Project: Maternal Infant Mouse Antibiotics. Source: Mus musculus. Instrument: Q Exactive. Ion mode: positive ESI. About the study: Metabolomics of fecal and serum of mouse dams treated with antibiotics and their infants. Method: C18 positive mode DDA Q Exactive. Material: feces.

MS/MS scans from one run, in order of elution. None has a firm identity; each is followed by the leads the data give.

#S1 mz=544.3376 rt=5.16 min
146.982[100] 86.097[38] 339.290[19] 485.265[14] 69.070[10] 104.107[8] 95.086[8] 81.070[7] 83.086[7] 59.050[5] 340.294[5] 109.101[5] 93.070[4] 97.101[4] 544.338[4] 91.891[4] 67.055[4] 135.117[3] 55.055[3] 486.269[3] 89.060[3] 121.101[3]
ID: Mass differences fit C3H9N to 485.265. Main product ions: 485.265 C23H43NaO7P+, 339.290 C21H39O3+, 146.982 C2H5NaO4P+, 86.097 C5H12N+. Likely the lipid LPC 18:1 (C26H52NO7P, [M+Na]+).

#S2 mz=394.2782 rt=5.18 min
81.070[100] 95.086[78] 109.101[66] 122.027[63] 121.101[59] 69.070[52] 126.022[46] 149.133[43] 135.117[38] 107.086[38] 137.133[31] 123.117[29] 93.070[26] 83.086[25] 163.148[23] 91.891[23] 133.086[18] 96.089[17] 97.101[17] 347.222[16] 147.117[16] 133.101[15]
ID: Main product ions: 122.027 C3H8NO2S+, 121.101 C9H13+, 109.101 C8H13+, 95.086 C7H11+, 81.070 C6H9+, 69.070 C5H9+. [M+H]+ of C23H39NO2S; best candidate, uncertain: S-geranylgeranyl-cysteine, CC(C)=CCCC(C)=CCCC(C)=CCCC(C)=CCSCC(N)C(=O)O.
Structure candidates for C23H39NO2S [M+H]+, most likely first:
S-geranylgeranyl-cysteine, CC(C)=CCCC(C)=CCCC(C)=CCCC(C)=CCSCC(N)C(=O)O: 0.56
CC(C)=CCCC(C)=CCC(C=C(C)CCC=C(C)C)SCC(N)C(=O)O: 0.06
CC(C)=CCCC(C)=CCCC(C)=CCCC(C)=CCNC(CS)C(=O)O: 0.05
CC(C)=CCCC(C)=CCCC(C)=CCCC(C)=CCOC(=O)C(N)CS: 0.03
other: 0.30

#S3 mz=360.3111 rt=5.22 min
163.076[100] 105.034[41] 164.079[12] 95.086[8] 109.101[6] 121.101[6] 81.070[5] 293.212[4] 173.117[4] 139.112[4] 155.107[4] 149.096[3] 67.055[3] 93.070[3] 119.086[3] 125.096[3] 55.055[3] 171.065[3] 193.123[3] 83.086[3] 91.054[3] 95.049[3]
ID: The ion is C20H42NO4+. Another ion of the same compound would help confirm this.

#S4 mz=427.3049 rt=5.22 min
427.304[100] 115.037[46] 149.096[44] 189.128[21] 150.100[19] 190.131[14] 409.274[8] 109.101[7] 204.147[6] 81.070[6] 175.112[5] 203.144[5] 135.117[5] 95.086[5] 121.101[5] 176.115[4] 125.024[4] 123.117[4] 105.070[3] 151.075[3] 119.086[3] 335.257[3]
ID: Likely formula C22H44O6 ([M+Na]+, ion C22H44NaO6+). A better scan would help confirm this.

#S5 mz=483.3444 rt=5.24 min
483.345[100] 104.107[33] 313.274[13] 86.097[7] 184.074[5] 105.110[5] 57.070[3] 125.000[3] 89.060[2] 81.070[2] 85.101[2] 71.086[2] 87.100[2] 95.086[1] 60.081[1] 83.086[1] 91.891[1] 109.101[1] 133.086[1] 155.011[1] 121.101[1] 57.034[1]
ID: Small ions: 104.107 C5H14NO+, 86.097 C5H12N+, 57.070 C4H9+. Often a marker: 104.107 (choline); isomers are possible. Tentative formulas, best first: C26H47N2O6+ 0.16. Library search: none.

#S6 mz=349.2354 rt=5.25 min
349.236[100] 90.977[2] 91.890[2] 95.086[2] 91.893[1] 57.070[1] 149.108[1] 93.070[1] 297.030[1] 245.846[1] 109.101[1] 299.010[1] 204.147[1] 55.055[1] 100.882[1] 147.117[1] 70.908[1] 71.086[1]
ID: Ion formula probably C19H34NaO4+. A better scan would help confirm this.

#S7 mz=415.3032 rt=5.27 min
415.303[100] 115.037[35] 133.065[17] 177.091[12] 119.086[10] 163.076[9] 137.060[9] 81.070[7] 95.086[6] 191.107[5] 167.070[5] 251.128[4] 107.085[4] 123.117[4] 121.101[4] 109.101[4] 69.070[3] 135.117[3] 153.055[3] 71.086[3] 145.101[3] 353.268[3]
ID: Likely formula C21H44O6 ([M+Na]+, ion C21H44NaO6+). A better scan would help confirm this.

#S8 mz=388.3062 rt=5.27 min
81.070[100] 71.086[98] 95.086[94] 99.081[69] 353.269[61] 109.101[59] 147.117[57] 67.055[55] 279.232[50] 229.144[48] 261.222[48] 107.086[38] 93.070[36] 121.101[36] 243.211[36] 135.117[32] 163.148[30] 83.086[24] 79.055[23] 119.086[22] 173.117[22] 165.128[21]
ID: Mass differences fit H2O + NH3 to 353.269. Fragment formulas: 353.269 C21H37O4+, 109.101 C8H13+, 99.081 C6H11O+, 95.086 C7H11+, 81.070 C6H9+, 71.086 C5H11+. Likely formula C21H38O5 ([M+NH4]+, ion C21H42NO5+).

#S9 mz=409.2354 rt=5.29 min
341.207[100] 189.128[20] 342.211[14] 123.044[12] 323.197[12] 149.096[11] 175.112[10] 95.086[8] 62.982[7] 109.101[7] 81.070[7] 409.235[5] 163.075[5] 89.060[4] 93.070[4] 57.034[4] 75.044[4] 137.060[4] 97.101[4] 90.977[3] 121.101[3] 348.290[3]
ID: Small ions: 149.096 C10H13O+, 123.044 C7H7O2+, 95.086 C7H11+. No confident formula. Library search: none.

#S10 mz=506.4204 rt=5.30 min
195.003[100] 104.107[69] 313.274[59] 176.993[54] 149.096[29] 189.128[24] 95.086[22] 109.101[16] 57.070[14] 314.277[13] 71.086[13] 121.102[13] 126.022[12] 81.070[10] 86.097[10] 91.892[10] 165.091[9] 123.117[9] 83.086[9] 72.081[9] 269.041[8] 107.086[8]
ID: Ion formula probably C31H56NO4+. This spectrum alone may not be enough to confirm it.

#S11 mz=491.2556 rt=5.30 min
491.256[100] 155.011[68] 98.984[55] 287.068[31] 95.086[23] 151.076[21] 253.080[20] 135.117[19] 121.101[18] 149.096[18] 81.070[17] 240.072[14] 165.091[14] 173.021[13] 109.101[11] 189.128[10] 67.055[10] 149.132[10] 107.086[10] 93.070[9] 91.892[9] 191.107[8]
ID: Likely formula C24H40N2O5S ([M+Na]+, ion C24H40N2NaO5S+). Another ion of the same compound would help confirm this.

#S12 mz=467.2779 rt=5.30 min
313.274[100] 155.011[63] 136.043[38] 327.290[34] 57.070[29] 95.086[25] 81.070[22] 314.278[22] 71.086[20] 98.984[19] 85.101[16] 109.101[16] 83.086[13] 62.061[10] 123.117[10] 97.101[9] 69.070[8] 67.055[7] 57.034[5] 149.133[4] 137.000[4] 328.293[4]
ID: Fragments: 327.290 C20H39O3+, 313.274 C19H37O3+, 155.011 C3H8O5P+, 95.086 C7H11+, 81.070 C6H9+, 57.070 C4H9+. Ion formula probably C22H44O8P+.

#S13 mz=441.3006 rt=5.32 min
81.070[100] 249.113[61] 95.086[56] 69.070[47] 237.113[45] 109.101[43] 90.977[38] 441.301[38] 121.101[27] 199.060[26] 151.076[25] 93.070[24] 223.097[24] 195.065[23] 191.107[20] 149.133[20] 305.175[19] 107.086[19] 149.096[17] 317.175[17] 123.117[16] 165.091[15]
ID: Main product ions: 249.113 C14H17O4+, 81.070 C6H9+. Likely formula C28H40O4 ([M+H]+, ion C28H41O4+).
Structure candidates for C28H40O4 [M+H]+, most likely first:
CC(C)=CCCC(C)=CCC1(CC=C(C)C)C(=O)C(CC=C(C)C)=C(O)C(C(=O)O)=C1C: 0.05
CC(=O)C1=C(O)C2(CC=C(C)C)CC(CC=C(C)C)C(C)(C)C(CC=C(C)C)(C1=O)C2=O: 0.04
CC(C)=CCC(=O)C1=C(O)C2(C)CC(CC=C(C)C)C(C)(C)C(CC=C(C)C)(C1=O)C2=O: 0.04
CC(=O)c1c(O)cc(OCC=C(C)CCC=C(C)C)c(CC=C(C)CCC=C(C)C)c1O: 0.03
other: 0.84

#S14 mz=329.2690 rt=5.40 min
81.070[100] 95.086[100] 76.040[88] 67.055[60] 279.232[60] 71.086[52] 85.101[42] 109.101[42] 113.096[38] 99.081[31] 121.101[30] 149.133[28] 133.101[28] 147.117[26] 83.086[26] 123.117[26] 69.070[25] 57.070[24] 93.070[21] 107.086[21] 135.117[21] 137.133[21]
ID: Fragment formulas: 95.086 C7H11+, 81.070 C6H9+. A weak lead: FA 18:1;O2 methyl ester, C19H36O4, [M+H]+.

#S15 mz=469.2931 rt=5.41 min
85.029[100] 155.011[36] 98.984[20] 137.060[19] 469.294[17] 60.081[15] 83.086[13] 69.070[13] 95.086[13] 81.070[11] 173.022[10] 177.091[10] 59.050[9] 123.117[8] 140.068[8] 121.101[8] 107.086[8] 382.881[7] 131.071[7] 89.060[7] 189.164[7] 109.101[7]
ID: Likely the lipid LPG O-16:1 (C22H45O8P, [M+H]+). A better scan would help confirm this.

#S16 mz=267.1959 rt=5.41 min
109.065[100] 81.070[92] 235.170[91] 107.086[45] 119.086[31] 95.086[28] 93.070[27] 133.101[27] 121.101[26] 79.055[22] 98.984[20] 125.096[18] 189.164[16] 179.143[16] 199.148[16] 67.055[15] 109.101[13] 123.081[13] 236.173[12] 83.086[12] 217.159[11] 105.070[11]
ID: Mass differences fit CH4O to 235.170. Main product ions: 235.170 C15H23O2+, 109.065 C7H9O+, 107.086 C8H11+, 81.070 C6H9+. A weak lead: FA 15:3;O methyl ester, C16H26O3, [M+H]+.

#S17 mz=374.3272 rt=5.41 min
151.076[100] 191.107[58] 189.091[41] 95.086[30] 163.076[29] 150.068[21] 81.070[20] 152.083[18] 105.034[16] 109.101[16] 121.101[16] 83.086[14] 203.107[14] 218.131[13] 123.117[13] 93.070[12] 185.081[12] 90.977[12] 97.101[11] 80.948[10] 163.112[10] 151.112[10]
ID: Ion formula probably C21H44NO4+. Another ion of the same compound would help confirm this.

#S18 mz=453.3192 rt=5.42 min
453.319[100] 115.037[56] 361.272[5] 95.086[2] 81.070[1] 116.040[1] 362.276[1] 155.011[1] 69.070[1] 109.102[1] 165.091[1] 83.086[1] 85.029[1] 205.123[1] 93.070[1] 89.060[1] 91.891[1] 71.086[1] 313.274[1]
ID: Peaks explained: 361.272 C21H38NaO3+, 115.037 C3H8NaO3+. Likely formula C24H46O6 ([M+Na]+, ion C24H46NaO6+).

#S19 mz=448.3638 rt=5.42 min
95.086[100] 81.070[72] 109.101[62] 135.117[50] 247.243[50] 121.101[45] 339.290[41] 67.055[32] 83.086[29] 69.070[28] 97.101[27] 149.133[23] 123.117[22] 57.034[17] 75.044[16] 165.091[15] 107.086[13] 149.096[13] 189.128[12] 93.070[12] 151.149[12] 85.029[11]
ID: Peaks explained: 339.290 C21H39O3+, 135.117 C10H15+, 121.101 C9H13+, 109.101 C8H13+, 95.086 C7H11+, 81.070 C6H9+. Tentatively Diglyceryl monooleate, CCCCCCCCC=CCCCCCCCC(=O)OCC(O)COCC(O)CO or a related isomer (C24H46O6, [M+NH4]+).
Structure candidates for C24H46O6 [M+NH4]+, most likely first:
Diglyceryl monooleate, CCCCCCCCC=CCCCCCCCC(=O)OCC(O)COCC(O)CO: 0.28
[2-(2,3-dihydroxypropoxy)-3-hydroxypropyl] octadec-9-enoate, CCCCCCCCC=CCCCCCCCC(=O)OCC(CO)OCC(O)CO: 0.09
CCCCCCCCC=CCCCCCCCC(=O)OC(CO)COCC(O)CO: 0.06
other: 0.57

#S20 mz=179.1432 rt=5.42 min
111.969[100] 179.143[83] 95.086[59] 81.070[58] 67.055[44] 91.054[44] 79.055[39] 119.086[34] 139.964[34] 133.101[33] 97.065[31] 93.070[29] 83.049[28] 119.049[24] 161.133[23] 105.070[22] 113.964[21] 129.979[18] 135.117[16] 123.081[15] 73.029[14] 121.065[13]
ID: Mass differences fit H2O to 161.133, C2H6O to 133.101, C4H8 to 123.081. Fragments: 95.086 C7H11+, 91.054 C7H7+, 81.070 C6H9+, 67.055 C5H7+. The ion is C12H19O+.

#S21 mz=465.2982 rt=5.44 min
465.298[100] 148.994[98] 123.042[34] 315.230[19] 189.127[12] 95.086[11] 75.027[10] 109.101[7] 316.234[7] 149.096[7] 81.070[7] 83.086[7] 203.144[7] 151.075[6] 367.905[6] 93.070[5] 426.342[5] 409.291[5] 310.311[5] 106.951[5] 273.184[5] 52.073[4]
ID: The ion is C28H42NaO4+. A better scan would help confirm this.

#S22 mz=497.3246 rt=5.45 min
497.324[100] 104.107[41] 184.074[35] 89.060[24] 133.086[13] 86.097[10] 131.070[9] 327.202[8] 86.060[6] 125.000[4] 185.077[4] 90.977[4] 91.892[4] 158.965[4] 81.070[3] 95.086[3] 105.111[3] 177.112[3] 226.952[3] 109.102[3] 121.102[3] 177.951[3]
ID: Small ions: 133.086 C6H13O3+, 104.107 C5H14NO+, 89.060 C4H9O2+. Often a marker: 133.086 (polyethylene glycol unit), 104.107 (choline), 89.060 (polyethylene glycol unit); isomers are possible. No confident formula. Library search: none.
